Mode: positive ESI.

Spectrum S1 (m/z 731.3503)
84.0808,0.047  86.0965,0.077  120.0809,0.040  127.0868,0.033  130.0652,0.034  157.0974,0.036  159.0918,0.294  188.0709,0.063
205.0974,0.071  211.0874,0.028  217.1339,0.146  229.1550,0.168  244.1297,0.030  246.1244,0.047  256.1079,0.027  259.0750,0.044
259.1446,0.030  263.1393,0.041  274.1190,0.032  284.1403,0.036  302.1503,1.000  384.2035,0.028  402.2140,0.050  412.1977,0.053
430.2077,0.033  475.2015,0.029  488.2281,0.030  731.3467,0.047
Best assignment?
By mass alone: 159.0918 C10H11N2+, 86.0965 C5H12N+. Often a marker: 159.0918 (tryptophan immonium); isomers are possible. Formula: undetermined. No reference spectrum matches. Elutes at 5.6 min.

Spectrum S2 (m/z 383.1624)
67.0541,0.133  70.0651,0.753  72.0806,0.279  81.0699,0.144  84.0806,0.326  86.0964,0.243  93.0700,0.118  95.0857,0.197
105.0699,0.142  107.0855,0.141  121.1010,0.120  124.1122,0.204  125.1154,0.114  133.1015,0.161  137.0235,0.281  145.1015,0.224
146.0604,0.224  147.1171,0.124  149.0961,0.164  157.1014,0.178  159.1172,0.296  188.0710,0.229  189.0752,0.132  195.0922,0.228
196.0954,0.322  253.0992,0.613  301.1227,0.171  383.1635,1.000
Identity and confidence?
By mass alone: 159.1172 C12H15+, 157.1014 C12H13+, 149.0961 C10H13O+, 147.1171 C11H15+, 145.1015 C11H13+, 133.1015 C10H13+, 124.1122 C8H14N+, 121.1010 C9H13+, 107.0855 C8H11+, 105.0699 C8H9+, 95.0857 C7H11+, 93.0700 C7H9+, 86.0964 C5H12N+, 84.0806 C5H10N+, 81.0699 C6H9+, 72.0806 C4H10N+, 70.0651 C4H8N+, 67.0541 C5H7+. Often a marker: 86.0964 (leucine or isoleucine immonium), 84.0806 (lysine or pipecolate immonium), 70.0651 (proline immonium); isomers are possible. Formula: undetermined. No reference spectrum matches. Elutes at 5.7 min.

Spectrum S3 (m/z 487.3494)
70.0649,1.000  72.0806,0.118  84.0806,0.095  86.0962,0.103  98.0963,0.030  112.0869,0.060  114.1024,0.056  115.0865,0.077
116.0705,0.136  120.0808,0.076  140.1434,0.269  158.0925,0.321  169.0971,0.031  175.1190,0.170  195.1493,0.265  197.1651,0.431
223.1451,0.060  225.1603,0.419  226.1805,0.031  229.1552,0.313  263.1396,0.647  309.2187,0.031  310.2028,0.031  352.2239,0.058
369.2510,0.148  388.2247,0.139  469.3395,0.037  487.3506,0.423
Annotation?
Ion C24H47N4O6+, likely [M+H]+ of C24H46N4O6; structure open. A better scan would help confirm this. Confidence 0.87. Elutes at 5.8 min.
Fragment ions: m/z 70.0649 C4H8N+; m/z 72.0806 C4H10N+; m/z 84.0806 C5H10N+; m/z 86.0962 C5H12N+; m/z 112.0869 C5H10N3+; m/z 114.1024 C5H12N3+; m/z 115.0865 C5H11N2O+; m/z 116.0705 C5H10NO2+; m/z 120.0808 C8H10N+; m/z 140.1434 C9H18N+; m/z 158.0925 C6H12N3O2+; m/z 175.1190 C6H15N4O2+; m/z 195.1493 C11H19N2O+; m/z 197.1651 C11H21N2O+; m/z 223.1451 C12H19N2O2+; m/z 225.1603 C12H21N2O2+; m/z 229.1552 C11H21N2O3+; m/z 263.1396 C14H19N2O3+; m/z 487.3506 precursor

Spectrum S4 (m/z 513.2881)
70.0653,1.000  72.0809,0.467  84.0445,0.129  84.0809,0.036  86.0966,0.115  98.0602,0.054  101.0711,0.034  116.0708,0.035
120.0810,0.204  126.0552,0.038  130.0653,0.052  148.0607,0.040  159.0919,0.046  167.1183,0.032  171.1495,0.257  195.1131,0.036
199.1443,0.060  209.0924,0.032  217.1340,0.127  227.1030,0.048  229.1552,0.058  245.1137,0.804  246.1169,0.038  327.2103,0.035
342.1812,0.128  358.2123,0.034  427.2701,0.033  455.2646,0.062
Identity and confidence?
By mass alone: 171.1495 C9H19N2O+, 130.0653 C9H8N+, 120.0810 C8H10N+, 98.0602 C5H8NO+, 86.0966 C5H12N+, 84.0445 C4H6NO+, 72.0809 C4H10N+, 70.0653 C4H8N+. Often a marker: 120.0810 (phenylalanine immonium), 70.0653 (proline immonium); isomers are possible. Formula: undetermined. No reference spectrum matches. Elutes at 5.2 min.

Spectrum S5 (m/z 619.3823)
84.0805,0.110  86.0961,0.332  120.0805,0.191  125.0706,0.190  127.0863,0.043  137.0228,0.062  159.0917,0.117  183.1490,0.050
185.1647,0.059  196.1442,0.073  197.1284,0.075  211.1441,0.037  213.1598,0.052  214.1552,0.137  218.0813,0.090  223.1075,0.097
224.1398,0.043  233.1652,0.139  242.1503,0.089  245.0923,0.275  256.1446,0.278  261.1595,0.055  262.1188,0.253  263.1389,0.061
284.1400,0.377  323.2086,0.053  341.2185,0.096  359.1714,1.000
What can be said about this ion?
By mass alone: 159.0917 C10H11N2+, 120.0805 C8H10N+, 86.0961 C5H12N+, 84.0805 C5H10N+. Often a marker: 120.0805 (phenylalanine immonium), 86.0961 (leucine or isoleucine immonium); isomers are possible. Tentative formulas, best first: C31H51N6O7+ 0.14. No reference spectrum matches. Elutes at 5.7 min.

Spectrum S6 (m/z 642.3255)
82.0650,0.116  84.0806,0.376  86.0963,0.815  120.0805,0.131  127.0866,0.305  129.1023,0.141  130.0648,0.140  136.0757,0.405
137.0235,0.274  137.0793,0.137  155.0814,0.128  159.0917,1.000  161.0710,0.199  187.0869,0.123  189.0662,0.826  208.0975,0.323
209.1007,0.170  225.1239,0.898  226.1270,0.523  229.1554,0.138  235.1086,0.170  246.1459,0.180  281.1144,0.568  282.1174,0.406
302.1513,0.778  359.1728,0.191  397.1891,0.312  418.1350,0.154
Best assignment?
By mass alone: 159.0917 C10H11N2+, 155.0814 C7H11N2O2+, 136.0757 C8H10NO+, 130.0648 C9H8N+, 129.1023 C6H13N2O+, 127.0866 C6H11N2O+, 120.0805 C8H10N+, 86.0963 C5H12N+, 84.0806 C5H10N+, 82.0650 C5H8N+. Often a marker: 159.0917 (tryptophan immonium), 136.0757 (tyrosine immonium), 86.0963 (leucine or isoleucine immonium); isomers are possible. Formula: undetermined. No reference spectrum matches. Elutes at 5.7 min.

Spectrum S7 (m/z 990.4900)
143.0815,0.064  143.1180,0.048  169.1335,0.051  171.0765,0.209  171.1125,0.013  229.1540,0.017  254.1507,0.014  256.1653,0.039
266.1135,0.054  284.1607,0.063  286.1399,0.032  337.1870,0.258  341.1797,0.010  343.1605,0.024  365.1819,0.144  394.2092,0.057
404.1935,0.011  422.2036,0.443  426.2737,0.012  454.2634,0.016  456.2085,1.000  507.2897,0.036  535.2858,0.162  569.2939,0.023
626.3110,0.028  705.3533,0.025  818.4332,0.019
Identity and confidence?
By mass alone: 171.0765 C7H11N2O3+, 169.1335 C9H17N2O+, 143.0815 C6H11N2O2+. Formula: undetermined. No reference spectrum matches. Elutes at 5.0 min.

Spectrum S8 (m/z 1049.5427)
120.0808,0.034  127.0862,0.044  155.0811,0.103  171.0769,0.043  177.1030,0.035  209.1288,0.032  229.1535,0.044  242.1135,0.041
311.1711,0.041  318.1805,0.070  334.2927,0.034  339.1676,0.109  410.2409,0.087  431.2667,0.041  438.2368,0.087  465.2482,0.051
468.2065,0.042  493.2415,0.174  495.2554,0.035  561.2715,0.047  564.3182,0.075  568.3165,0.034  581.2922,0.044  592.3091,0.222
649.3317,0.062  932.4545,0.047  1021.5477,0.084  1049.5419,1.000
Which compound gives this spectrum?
Ion C52H86N2NaO14S2+, likely [2M+Na]+ of C26H43NO7S; structure open. Another ion of the same compound would help confirm this. Confidence 0.90. Elutes at 5.7 min.
Fragment ions: m/z 120.0808 C8H10N+; m/z 127.0862 C6H11N2O+; m/z 155.0811 C7H11N2O2+; m/z 171.0769 C7H11N2O3+; m/z 177.1030 C10H13N2O+; m/z 209.1288 C11H17N2O2+; m/z 339.1676 C18H24N2NaO3+; m/z 1021.5477 C51H86N2NaO13S2+ loss of CO; m/z 1049.5419 precursor

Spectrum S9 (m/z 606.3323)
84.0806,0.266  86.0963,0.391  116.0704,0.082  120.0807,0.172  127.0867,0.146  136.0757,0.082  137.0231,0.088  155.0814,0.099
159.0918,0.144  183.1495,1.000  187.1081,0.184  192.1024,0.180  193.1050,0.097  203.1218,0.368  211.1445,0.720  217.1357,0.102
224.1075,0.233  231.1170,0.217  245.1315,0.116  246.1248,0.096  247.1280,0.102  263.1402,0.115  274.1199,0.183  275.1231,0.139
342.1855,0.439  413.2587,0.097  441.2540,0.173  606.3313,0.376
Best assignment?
Best ion formula, uncertain: C30H48N5O6S+. Confidence 0.57. Elutes at 5.7 min.
Fragment ions: m/z 84.0806 C5H10N+; m/z 86.0963 C5H12N+; m/z 116.0704 C5H10NO2+; m/z 120.0807 C8H10N+; m/z 127.0867 C6H11N2O+; m/z 136.0757 C8H10NO+; m/z 137.0231 C7H5O3+; m/z 155.0814 C7H11N2O2+; m/z 159.0918 C10H11N2+; m/z 183.1495 C10H19N2O+; m/z 187.1081 C8H15N2O3+; m/z 192.1024 C11H14NO2+; m/z 193.1050 C12H17S+; m/z 203.1218 C9H19N2OS+; m/z 211.1445 C11H19N2O2+; m/z 224.1075 C15H14NO+; m/z 245.1315 C11H21N2O2S+; m/z 263.1402 C14H19N2O3+; m/z 275.1231 C11H19N2O6+; m/z 342.1855 C16H28N3O3S+; m/z 606.3313 precursor

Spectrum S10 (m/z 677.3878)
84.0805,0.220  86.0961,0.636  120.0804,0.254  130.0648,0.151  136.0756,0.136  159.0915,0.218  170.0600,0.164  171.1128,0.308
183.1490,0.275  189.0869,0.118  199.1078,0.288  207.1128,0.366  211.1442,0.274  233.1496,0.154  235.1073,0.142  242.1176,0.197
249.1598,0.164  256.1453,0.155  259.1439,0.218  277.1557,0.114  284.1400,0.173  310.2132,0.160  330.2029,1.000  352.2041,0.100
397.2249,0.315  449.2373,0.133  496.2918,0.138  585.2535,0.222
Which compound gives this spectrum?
Best ion formula, uncertain: C33H53N6O9+. The call may need more than this one scan. Confidence 0.60. Elutes at 5.6 min.
Fragment ions: m/z 84.0805 C5H10N+; m/z 86.0961 C5H12N+; m/z 120.0804 C8H10N+; m/z 130.0648 C9H8N+; m/z 136.0756 C8H10NO+; m/z 159.0915 C10H11N2+; m/z 170.0600 C11H8NO+; m/z 171.1128 C8H15N2O2+; m/z 183.1490 C10H19N2O+; m/z 189.0869 C7H13N2O4+; m/z 199.1078 C9H15N2O3+; m/z 207.1128 C11H15N2O2+; m/z 211.1442 C11H19N2O2+; m/z 233.1496 C10H21N2O4+; m/z 235.1073 C12H15N2O3+; m/z 242.1176 C15H16NO2+; m/z 249.1598 C14H21N2O2+; m/z 256.1453 C15H18N3O+; m/z 259.1439 C15H19N2O2+; m/z 277.1557 C15H21N2O3+; m/z 284.1400 C16H18N3O2+; m/z 310.2132 C16H28N3O3+; m/z 330.2029 C15H28N3O5+

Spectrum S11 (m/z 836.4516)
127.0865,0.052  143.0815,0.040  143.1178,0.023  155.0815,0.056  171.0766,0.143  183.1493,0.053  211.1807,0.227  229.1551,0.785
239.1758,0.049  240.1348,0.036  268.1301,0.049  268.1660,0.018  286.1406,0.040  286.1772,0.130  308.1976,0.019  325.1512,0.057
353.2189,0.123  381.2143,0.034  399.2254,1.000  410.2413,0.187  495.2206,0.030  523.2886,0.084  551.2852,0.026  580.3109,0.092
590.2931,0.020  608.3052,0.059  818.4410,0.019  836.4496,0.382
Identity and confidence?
By mass alone: 171.0766 C7H11N2O3+, 155.0815 C7H11N2O2+, 127.0865 C6H11N2O+. Formula: undetermined. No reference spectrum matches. Elutes at 5.4 min.

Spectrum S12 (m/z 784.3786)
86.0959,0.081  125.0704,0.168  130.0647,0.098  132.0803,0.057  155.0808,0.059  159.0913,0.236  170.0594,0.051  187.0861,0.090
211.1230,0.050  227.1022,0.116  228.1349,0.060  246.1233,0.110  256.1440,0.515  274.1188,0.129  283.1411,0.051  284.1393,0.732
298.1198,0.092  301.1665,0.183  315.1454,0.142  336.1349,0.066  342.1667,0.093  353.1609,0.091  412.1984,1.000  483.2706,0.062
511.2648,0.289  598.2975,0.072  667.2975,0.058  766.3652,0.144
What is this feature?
Best ion formula, uncertain: C40H50N9O8+. Confidence 0.89. Elutes at 5.4 min.
Fragment ions: m/z 86.0959 C5H12N+; m/z 125.0704 C6H9N2O+; m/z 130.0647 C9H8N+; m/z 132.0803 C9H10N+; m/z 155.0808 C7H11N2O2+; m/z 159.0913 C10H11N2+; m/z 170.0594 C11H8NO+; m/z 187.0861 C11H11N2O+; m/z 211.1230 C14H15N2+; m/z 227.1022 C10H15N2O4+; m/z 228.1349 C10H18N3O3+; m/z 246.1233 C13H16N3O2+; m/z 256.1440 C15H18N3O+; m/z 274.1188 C14H16N3O3+; m/z 284.1393 C16H18N3O2+; m/z 298.1198 C16H16N3O3+; m/z 301.1665 C16H21N4O2+; m/z 315.1454 C16H19N4O3+; m/z 336.1349 C19H18N3O3+; m/z 598.2975 C29H40N7O7+ loss of C11H10N2O; m/z 667.2975 C35H39N8O6+ loss of C5H11NO2; m/z 766.3652 C40H48N9O7+ loss of H2O

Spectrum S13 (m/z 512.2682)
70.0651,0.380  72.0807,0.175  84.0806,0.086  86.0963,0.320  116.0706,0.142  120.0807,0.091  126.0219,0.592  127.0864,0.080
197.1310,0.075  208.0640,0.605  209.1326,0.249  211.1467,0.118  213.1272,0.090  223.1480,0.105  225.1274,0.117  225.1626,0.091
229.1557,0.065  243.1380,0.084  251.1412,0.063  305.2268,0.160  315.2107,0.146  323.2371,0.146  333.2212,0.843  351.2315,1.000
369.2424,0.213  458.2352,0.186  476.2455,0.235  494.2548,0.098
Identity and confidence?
Ion C26H42NO7S+, likely [M+H]+ of C26H41NO7S; structure open. Confidence 0.78. Elutes at 5.8 min.
Fragment ions: m/z 70.0651 C4H8N+; m/z 72.0807 C4H10N+; m/z 84.0806 C5H10N+; m/z 86.0963 C5H12N+; m/z 116.0706 C5H10NO2+; m/z 120.0807 C8H10N+; m/z 126.0219 C2H8NO3S+; m/z 208.0640 C7H14NO4S+; m/z 209.1326 C16H17+; m/z 213.1272 C15H17O+; m/z 223.1480 C17H19+; m/z 225.1274 C16H17O+; m/z 243.1380 C16H19O2+; m/z 305.2268 C23H29+; m/z 315.2107 C24H27+ loss of C2H15NO7S; m/z 323.2371 C23H31O+ loss of C3H11NO6S; m/z 333.2212 C24H29O+ loss of C2H13NO6S; m/z 351.2315 C24H31O2+ loss of C2H11NO5S; m/z 369.2424 C24H33O3+ loss of C2H9NO4S; m/z 458.2352 C26H36NO4S+ loss of 3 H2O; m/z 476.2455 C26H38NO5S+ loss of 2 H2O

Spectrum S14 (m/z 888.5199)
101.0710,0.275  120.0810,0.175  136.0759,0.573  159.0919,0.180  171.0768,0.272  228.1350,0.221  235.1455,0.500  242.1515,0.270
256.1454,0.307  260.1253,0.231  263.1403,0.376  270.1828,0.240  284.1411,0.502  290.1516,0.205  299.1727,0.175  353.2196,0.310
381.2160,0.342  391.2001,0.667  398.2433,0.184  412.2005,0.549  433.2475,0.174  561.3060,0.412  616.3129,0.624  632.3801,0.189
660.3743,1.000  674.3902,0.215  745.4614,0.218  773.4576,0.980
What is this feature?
Best ion formula, uncertain: C43H70N9O11+. Another ion of the same compound would help confirm this. Confidence 0.64. Elutes at 5.4 min.
Fragment ions: m/z 101.0710 C4H9N2O+; m/z 120.0810 C8H10N+; m/z 136.0759 C8H10NO+; m/z 159.0919 C10H11N2+; m/z 171.0768 C7H11N2O3+; m/z 228.1350 C10H18N3O3+; m/z 256.1454 C15H18N3O+; m/z 263.1403 C14H19N2O3+; m/z 284.1411 C18H20O3+•; m/z 391.2001 C20H23N8O+; m/z 398.2433 C23H32N3O3+; m/z 616.3129 C33H46NO10+

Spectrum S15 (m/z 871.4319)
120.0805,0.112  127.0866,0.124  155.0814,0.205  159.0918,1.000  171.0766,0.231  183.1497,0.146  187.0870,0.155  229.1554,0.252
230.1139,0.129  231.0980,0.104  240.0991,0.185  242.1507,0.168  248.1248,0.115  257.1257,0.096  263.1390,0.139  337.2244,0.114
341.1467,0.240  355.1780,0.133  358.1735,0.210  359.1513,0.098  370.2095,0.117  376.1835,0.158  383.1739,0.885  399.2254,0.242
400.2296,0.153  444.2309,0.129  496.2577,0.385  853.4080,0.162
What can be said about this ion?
By mass alone: 171.0766 C7H11N2O3+, 159.0918 C10H11N2+, 155.0814 C7H11N2O2+, 127.0866 C6H11N2O+, 120.0805 C8H10N+. Often a marker: 159.0918 (tryptophan immonium); isomers are possible. Formula: undetermined. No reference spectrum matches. Elutes at 5.3 min.

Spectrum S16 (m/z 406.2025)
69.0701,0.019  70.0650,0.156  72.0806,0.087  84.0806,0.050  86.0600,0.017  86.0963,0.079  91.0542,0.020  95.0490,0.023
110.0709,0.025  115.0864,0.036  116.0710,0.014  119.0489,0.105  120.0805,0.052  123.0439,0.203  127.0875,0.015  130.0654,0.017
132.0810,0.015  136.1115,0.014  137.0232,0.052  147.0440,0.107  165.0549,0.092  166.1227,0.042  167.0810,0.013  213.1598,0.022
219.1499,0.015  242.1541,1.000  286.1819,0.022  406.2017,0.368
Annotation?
By mass alone: 123.0439 C7H7O2+, 120.0805 C8H10N+, 86.0963 C5H12N+, 72.0806 C4H10N+, 70.0650 C4H8N+. Often a marker: 70.0650 (proline immonium); isomers are possible. Formula: undetermined. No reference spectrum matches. Elutes at 5.5 min.

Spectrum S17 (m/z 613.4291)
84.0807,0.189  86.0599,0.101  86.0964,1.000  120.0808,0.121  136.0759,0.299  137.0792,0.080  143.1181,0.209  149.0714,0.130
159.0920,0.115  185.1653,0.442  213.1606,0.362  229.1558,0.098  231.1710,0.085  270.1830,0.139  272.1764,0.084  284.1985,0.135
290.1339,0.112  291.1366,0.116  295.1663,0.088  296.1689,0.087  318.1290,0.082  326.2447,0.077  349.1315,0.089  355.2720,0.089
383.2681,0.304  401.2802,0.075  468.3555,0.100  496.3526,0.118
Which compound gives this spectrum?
By mass alone: 159.0920 C10H11N2+, 143.1181 C7H15N2O+, 136.0759 C8H10NO+, 120.0808 C8H10N+, 86.0964 C5H12N+, 86.0599 C4H8NO+, 84.0807 C5H10N+. Often a marker: 136.0759 (tyrosine immonium), 86.0964 (leucine or isoleucine immonium), 84.0807 (lysine or pipecolate immonium); isomers are possible. Tentative formulas, best first: C30H57N6O7+ 0.12. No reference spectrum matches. Elutes at 5.5 min.

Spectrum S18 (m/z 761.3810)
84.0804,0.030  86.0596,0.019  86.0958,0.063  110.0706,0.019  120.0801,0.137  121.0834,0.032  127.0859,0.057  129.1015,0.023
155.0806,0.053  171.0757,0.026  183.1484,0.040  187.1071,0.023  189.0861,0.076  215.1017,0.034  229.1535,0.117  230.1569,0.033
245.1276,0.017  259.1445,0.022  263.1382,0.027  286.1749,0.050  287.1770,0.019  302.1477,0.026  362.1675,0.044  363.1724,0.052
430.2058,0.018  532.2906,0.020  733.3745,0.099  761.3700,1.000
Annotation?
By mass alone: 86.0958 C5H12N+, 86.0596 C4H8NO+, 84.0804 C5H10N+. Often a marker: 86.0958 (leucine or isoleucine immonium), 84.0804 (lysine or pipecolate immonium); isomers are possible. Formula: undetermined. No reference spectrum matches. Elutes at 5.6 min.

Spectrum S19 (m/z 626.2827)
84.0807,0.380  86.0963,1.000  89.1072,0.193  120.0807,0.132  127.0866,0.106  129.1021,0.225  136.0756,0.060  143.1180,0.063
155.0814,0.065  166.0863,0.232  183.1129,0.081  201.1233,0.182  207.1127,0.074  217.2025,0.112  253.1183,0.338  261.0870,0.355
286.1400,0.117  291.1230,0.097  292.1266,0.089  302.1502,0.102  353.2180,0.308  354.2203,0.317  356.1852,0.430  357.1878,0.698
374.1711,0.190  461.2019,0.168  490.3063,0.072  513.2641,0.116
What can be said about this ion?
Ion C31H40N5O9+, likely [M+H]+ of C31H39N5O9; structure open. Confidence 0.80. Elutes at 5.3 min.
Fragment ions: m/z 84.0807 C5H10N+; m/z 86.0963 C5H12N+; m/z 89.1072 C4H13N2+; m/z 120.0807 C8H10N+; m/z 127.0866 C6H11N2O+; m/z 129.1021 C6H13N2O+; m/z 136.0756 C8H10NO+; m/z 143.1180 C7H15N2O+; m/z 155.0814 C7H11N2O2+; m/z 166.0863 C9H12NO2+; m/z 183.1129 C9H15N2O2+; m/z 201.1233 C9H17N2O3+; m/z 207.1127 C11H15N2O2+; m/z 217.2025 C10H25N4O+; m/z 253.1183 C12H17N2O4+; m/z 261.0870 C13H13N2O4+; m/z 286.1400 C12H20N3O5+; m/z 302.1502 C16H20N3O3+; m/z 354.2203 C23H30O3+•; m/z 356.1852 C21H26NO4+; m/z 357.1878 C13H29N2O9+; m/z 374.1711 C19H24N3O5+; m/z 461.2019 C22H29N4O7+ loss of C9H11NO2; m/z 490.3063 C30H40N3O3+ loss of CN2O6

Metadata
Source: Burkholderia
MS platform: Orbitrap ID-X
This injection: extract: butanol; method: Orbitrap ID-X LC-MS/MS; medium: 2S4G
Title: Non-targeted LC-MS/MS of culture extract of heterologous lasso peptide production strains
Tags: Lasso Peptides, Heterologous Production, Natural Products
